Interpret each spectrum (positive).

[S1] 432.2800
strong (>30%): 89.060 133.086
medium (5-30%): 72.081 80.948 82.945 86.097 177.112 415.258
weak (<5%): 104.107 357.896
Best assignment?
[M+NH4]+ of C18H38O10, probably Nonaethylene glycol, OCCOCCOCCOCCOCCOCCOCCOCCOCCO. Class: Organooxygen compounds. Confidence 0.84. It comes off at 1.2 min.
Peak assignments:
89.060 C4H9O2+ (piece *CCOCCO)
177.112 C8H17O4+ (piece *CCOCCOCCOCCO)
Possible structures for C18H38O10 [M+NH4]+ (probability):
0.84 Nonaethylene glycol, OCCOCCOCCOCCOCCOCCOCCOCCOCCO
0.16 something else

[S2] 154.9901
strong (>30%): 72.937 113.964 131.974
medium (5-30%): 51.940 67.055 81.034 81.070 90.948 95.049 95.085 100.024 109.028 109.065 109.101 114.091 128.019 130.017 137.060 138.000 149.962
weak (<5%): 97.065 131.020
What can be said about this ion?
Probably not a sample metabolite as such: iron adduct ion, FeC4H7N2O+. Confidence 0.96. It comes off at 1.2 min.

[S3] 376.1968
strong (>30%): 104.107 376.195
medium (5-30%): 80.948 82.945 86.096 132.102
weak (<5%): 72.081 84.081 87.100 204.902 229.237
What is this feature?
Formula candidates: C17H30NO8+, score 0.52. Fragments with one fitting formula: 132.102 C6H14NO2+, 104.107 C5H14NO+, 86.096 C5H12N+. Often a marker: 104.107 (choline), 86.096 (leucine or isoleucine immonium); isomers are possible. It comes off at 1.2 min.

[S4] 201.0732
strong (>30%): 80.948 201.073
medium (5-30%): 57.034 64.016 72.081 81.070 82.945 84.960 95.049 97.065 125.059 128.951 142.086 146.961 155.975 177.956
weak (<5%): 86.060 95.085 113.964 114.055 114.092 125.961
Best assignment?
Likely inorganic or metal-containing ion. A better scan would help confirm this. Confidence 0.78. It comes off at 1.2 min.

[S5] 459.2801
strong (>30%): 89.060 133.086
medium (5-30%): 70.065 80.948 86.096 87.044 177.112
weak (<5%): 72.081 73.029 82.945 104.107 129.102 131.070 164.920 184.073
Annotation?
Fragments with one fitting formula: 89.060 C4H9O2+, 87.044 C4H7O2+, 86.096 C5H12N+, 70.065 C4H8N+. Often a marker: 89.060 (polyethylene glycol unit); isomers are possible. It comes off at 1.2 min.

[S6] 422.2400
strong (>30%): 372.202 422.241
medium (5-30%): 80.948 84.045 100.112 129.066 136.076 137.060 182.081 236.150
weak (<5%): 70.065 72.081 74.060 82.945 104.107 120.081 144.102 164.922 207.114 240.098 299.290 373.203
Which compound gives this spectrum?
Fragments with one fitting formula: 136.076 C8H10NO+, 129.066 C5H9N2O2+, 100.112 C6H14N+, 84.045 C4H6NO+. It comes off at 1.2 min.

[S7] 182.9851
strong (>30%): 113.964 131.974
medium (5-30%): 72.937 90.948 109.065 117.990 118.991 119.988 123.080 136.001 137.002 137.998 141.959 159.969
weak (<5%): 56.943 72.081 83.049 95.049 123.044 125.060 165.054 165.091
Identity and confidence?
Probably not a sample metabolite as such: iron adduct ion, FeC5H7N2O2+. A better scan would help confirm this. Confidence 0.92. It comes off at 1.3 min.

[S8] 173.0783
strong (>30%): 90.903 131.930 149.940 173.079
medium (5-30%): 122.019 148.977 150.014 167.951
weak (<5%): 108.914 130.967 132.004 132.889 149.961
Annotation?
Tentative composition C6H14NaO4+. Some main peaks are unassigned, so the spectrum may be mixed. It comes off at 1.3 min.

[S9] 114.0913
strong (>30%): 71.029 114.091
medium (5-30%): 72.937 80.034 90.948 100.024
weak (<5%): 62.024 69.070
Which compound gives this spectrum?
Tentative composition C6H12NO+. Some main peaks are unassigned, so the spectrum may be mixed. It comes off at 1.3 min.

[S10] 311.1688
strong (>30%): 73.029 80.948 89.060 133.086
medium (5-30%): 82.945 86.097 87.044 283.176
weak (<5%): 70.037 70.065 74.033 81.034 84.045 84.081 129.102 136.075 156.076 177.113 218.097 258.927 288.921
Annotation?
Likely formula C13H26O8 ([M+H]+, ion C13H27O8+). A better scan would help confirm this. Confidence 0.85. It comes off at 1.2 min.
Peak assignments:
73.029 C3H5O2+
87.044 C4H7O2+
89.060 C4H9O2+
177.113 C8H17O4+
283.176 C12H27O7+
Possible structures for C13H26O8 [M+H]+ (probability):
0.43 O=COCCOCCOCCOCCOCCOCCO
0.04 O=C(O)CCOCCOCCOCCOCCOCCO
0.53 something else

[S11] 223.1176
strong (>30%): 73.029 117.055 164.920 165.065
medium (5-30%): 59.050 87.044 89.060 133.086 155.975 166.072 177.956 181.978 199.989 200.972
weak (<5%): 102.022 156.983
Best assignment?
[M+H]+ of C9H18O6; best candidate, uncertain: 2-[2-[2-(2-hydroxyethoxy)ethoxy]ethoxy]ethyl formate, O=COCCOCCOCCOCCO. Confidence 0.68. It comes off at 1.3 min.
Peak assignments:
59.050 C3H7O+
73.029 C3H5O2+
87.044 C4H7O2+
89.060 C4H9O2+
117.055 C5H9O3+
Possible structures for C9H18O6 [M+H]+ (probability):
0.68 2-[2-[2-(2-hydroxyethoxy)ethoxy]ethoxy]ethyl formate, O=COCCOCCOCCOCCO
0.32 something else

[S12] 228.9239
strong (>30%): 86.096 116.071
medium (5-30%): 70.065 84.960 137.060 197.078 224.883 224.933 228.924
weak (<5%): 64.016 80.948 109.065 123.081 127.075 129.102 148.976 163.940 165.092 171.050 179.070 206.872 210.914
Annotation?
No annotation. It comes off at 1.3 min.

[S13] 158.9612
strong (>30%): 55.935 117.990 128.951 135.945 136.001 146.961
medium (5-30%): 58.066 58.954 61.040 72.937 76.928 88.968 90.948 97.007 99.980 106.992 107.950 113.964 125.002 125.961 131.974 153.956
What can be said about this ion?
Likely inorganic or metal-containing ion. Confidence 0.80. It comes off at 1.3 min.

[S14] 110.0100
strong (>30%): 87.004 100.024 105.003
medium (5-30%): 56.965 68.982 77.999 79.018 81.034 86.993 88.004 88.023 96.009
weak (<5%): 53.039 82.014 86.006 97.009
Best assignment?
Probably not a sample metabolite as such: magnesium adduct ion, MgC3H4NO2+. Confidence 0.94. It comes off at 1.3 min.

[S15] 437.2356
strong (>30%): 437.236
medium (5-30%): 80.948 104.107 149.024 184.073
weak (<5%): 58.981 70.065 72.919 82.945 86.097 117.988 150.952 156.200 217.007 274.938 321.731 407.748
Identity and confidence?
Fragments with one fitting formula: 104.107 C5H14NO+, 86.097 C5H12N+, 70.065 C4H8N+. Often a marker: 104.107 (choline), 70.065 (proline immonium); isomers are possible. It comes off at 1.2 min.

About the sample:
Source given for the study: environmental samples
Instrument: Q Exactive
Preparation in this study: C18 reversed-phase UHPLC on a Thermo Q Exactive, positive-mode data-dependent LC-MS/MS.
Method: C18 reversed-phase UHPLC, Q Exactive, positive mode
Study: EMP 500 Metabolomics
MassIVE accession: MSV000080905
